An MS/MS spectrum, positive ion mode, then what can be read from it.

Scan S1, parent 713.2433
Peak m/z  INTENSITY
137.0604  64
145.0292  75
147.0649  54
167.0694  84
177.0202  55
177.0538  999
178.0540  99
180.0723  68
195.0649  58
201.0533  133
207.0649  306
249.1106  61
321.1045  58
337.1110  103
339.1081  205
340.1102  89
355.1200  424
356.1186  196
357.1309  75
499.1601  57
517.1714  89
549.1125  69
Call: Ion formula probably C36H41O15+. Estimated probability 0.81. Retention 2.4 min.
Annotated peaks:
147.0649 = C6H11O4+
167.0694 = C9H11O3+
177.0538 = C10H9O3+
195.0649 = C10H11O4+
201.0533 = C12H9O3+
207.0649 = C11H11O4+
249.1106 = C14H17O4+
337.1110 = C13H21O10+
356.1186 = C27H16O+•
357.1309 = C20H21O6+
499.1601 = C26H27O10+

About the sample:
Organism: Citrus sinensis
MS platform: maXis 4G
Preparation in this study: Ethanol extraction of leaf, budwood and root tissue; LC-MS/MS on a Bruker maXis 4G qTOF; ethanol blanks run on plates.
Strain: Ruby Red scion
Setting: orchard grove
Material: Budwood
Extract: ethanol
Disease rating: 1
Genotype: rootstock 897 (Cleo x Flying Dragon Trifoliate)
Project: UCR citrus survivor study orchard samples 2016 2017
